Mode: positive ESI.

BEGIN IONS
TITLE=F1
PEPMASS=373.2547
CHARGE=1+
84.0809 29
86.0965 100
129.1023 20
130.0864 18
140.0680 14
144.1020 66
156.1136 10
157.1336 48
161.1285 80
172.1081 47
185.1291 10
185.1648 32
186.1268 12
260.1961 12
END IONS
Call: By mass alone: 86.0965 C5H12N+, 84.0809 C5H10N+. Possible markers: 86.0965 (leucine or isoleucine immonium), 84.0809 (lysine or pipecolate immonium). Retention time: 44 s.

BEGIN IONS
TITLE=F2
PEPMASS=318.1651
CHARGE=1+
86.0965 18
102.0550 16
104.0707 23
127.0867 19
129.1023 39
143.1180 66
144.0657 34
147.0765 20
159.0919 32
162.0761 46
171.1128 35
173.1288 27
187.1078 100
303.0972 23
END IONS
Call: By mass alone: 159.0919 C10H11N2+, 144.0657 C6H10NO3+, 104.0707 C4H10NO2+, 102.0550 C4H8NO2+, 86.0965 C5H12N+. Possible markers: 159.0919 (tryptophan immonium), 86.0965 (leucine or isoleucine immonium). Ranked ion formulas (unconfirmed): C13H24N3O6+ (score 0.20, explains 89%). Retention time: 47 s.

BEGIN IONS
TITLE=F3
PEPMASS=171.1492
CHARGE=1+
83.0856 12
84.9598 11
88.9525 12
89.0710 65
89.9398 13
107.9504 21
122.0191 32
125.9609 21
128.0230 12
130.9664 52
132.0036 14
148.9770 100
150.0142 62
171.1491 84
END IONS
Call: Ion formula probably C9H19N2O+. This scan alone may not settle the call. Much of the strong signal is not assigned to this ion. Retention time: 52 s.

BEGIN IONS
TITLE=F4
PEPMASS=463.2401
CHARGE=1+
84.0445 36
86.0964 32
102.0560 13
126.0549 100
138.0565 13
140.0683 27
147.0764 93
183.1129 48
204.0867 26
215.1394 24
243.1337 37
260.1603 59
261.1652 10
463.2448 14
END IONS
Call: Ion formula probably C19H35N4O9+. Retention time: 47 s.
Assigned peaks: m/z 84.0445 C4H6NO+; m/z 86.0964 C5H12N+; m/z 102.0560 C4H8NO2+; m/z 126.0549 C6H8NO2+; m/z 140.0683 C5H8N4O+•; m/z 147.0764 C5H11N2O3+; m/z 183.1129 C9H15N2O2+; m/z 204.0867 C8H14NO5+; m/z 215.1394 C10H19N2O3+; m/z 243.1337 C11H19N2O4+; m/z 260.1603 C11H22N3O4+; m/z 463.2448 precursor

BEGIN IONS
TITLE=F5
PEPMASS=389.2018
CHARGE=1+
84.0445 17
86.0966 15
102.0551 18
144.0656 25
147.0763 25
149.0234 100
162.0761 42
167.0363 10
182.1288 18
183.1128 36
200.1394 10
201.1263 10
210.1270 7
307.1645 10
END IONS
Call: By mass alone: 147.0763 C5H11N2O3+, 144.0656 C6H10NO3+, 102.0551 C4H8NO2+, 86.0966 C5H12N+, 84.0445 C4H6NO+. Possible markers: 86.0966 (leucine or isoleucine immonium), 84.0445 (glutamate or glutamine fragment). Retention time: 53 s.

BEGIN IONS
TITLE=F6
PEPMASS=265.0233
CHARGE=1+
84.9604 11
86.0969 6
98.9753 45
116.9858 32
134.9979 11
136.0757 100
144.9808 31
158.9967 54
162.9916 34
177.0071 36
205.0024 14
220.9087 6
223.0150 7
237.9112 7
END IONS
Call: Probably not a sample metabolite as such: calcium adduct ion, CaC7H13O8+. Retention time: 49 s.

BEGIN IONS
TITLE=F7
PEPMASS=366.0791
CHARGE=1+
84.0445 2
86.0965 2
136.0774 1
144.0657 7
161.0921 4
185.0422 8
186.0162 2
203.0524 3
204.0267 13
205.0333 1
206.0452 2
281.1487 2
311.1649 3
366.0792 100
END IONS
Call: C14H17NNaO9+; most likely C14H17NO9 as [M+Na]+. No structure assigned. This scan alone may not settle the call. Retention time: 44 s.
Assigned peaks: m/z 84.0445 C4H6NO+; m/z 86.0965 C5H12N+; m/z 144.0657 C6H10NO3+; m/z 185.0422 C6H10NaO5+; m/z 186.0162 C8H5NNaO3+; m/z 203.0524 C6H12NaO6+; m/z 204.0267 C8H7NNaO4+; m/z 206.0452 C10H8NO4+; m/z 366.0792 precursor

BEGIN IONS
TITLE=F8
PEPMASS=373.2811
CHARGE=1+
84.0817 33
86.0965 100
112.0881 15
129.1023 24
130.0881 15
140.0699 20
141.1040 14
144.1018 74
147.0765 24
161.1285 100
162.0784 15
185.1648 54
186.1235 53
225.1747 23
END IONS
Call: [M+H]+ of C18H36N4O4; a weak lead is leucylisoleucyllysine, CCC(C)C(NC(=O)C(N)CC(C)C)C(=O)NC(CCCCN)C(=O)O or something close to it. Retention time: 49 s.
Assigned peaks: m/z 84.0817 C5H10N+; m/z 86.0965 C5H12N+; m/z 129.1023 C6H13N2O+; m/z 140.0699 C7H10NO2+; m/z 144.1018 C7H14NO2+; m/z 147.0765 C5H11N2O3+; m/z 161.1285 C7H17N2O2+; m/z 162.0784 C9H10N2O+•; m/z 185.1648 C10H21N2O+; m/z 186.1235 C8H16N3O2+

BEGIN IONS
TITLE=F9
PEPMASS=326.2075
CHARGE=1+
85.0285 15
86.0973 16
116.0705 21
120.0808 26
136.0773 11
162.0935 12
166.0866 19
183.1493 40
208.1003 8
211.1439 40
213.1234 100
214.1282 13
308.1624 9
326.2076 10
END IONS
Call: [M+H]+ of C16H27N3O4; a weak lead is Ile-Pro-Pro, CCC(C)C(N)C(=O)N1CCCC1C(=O)N1CCCC1C(=O)O or something close to it. Retention time: 54 s.
Possible structures for C16H27N3O4 [M+H]+ (probability): Ile-Pro-Pro, CCC(C)C(N)C(=O)N1CCCC1C(=O)N1CCCC1C(=O)O: 0.33; Leu-Pro-Pro, CC(C)CC(N)C(=O)N1CCCC1C(=O)N1CCCC1C(=O)O: 0.18; something else: 0.49
Assigned peaks: m/z 85.0285 C4H5O2+; m/z 86.0973 C5H12N+; m/z 116.0705 C5H10NO2+; m/z 120.0808 C8H10N+; m/z 166.0866 C9H12NO2+; m/z 183.1493 C10H19N2O+; m/z 211.1439 C11H19N2O2+; m/z 213.1234 C10H17N2O3+; m/z 326.2076 precursor

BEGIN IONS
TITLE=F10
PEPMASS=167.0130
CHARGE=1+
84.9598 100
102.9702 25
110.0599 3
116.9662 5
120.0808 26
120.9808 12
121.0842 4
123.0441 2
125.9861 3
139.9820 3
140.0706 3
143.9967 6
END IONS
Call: Probably not a sample metabolite as such: calcium adduct ion, CaC5H7N2O2+. Retention time: 51 s.

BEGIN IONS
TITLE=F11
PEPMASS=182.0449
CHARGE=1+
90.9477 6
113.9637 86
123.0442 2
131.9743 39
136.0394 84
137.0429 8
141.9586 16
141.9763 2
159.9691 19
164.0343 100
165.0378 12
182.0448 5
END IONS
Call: [M+H]+ of C8H7NO4; probably DIBOA, O=C1C(O)Oc2ccccc2N1O or a near isomer. Retention time: 51 s.
Possible structures for C8H7NO4 [M+H]+ (probability): DIBOA, O=C1C(O)Oc2ccccc2N1O: 0.46; O=C1Nc2ccc(O)cc2OC1O: 0.04; something else: 0.50
Assigned peaks: m/z 136.0394 C7H6NO2+; m/z 164.0343 C8H6NO3+; m/z 182.0448 precursor

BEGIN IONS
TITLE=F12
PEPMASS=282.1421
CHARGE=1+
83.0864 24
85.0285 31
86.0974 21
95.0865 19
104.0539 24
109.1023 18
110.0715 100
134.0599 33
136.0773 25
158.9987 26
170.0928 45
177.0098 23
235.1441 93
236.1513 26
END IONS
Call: By mass alone: 95.0865 C7H11+, 86.0974 C5H12N+, 85.0285 C4H5O2+, 83.0864 C6H11+. Possible markers: 86.0974 (leucine or isoleucine immonium). Retention time: 45 s.

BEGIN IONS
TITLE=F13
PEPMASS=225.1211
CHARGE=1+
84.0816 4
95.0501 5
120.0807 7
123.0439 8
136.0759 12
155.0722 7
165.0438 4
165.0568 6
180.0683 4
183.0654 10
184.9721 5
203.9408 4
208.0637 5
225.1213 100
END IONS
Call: The ion is C9H18N2NaO3+. Another ion of the same compound would help confirm this. Retention time: 45 s.

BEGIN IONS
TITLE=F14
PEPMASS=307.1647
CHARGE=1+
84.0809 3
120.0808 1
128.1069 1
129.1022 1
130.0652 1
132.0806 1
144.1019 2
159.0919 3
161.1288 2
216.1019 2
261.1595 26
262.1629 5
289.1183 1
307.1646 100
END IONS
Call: Ion formula probably C16H23N2O4+. This scan alone may not settle the call. Retention time: 46 s.
Assigned peaks: m/z 84.0809 C5H10N+; m/z 120.0808 C8H10N+; m/z 128.1069 C7H14NO+; m/z 129.1022 C6H13N2O+; m/z 144.1019 C7H14NO2+; m/z 159.0919 C10H11N2+; m/z 161.1288 C7H17N2O2+; m/z 216.1019 C13H14NO2+; m/z 261.1595 C15H21N2O2+; m/z 307.1646 precursor

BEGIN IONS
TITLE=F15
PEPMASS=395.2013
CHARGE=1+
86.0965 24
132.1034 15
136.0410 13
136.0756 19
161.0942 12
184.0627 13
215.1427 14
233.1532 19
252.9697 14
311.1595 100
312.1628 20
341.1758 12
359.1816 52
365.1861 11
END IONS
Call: C16H31N2O9+; most likely C16H30N2O9 as [M+H]+. No structure assigned. This scan alone may not settle the call. Retention time: 46 s.
Assigned peaks: m/z 86.0965 C5H12N+; m/z 136.0756 C8H10NO+; m/z 184.0627 C11H8N2O+•; m/z 215.1427 C15H19O+; m/z 233.1532 C15H21O2+; m/z 311.1595 C15H23N2O5+; m/z 359.1816 C16H27N2O7+

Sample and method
Organism: Zea mays with Bacillus subtilis
Instrument: Q-Exactive
Study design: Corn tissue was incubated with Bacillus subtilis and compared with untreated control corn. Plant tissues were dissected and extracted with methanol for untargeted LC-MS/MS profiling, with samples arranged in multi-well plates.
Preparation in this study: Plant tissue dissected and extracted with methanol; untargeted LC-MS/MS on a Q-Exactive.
Treatment: Bacillus subtilis inoculation
Extract: methanol
Material: corn plant tissue
Study: Corn-Bacillus Interaction V
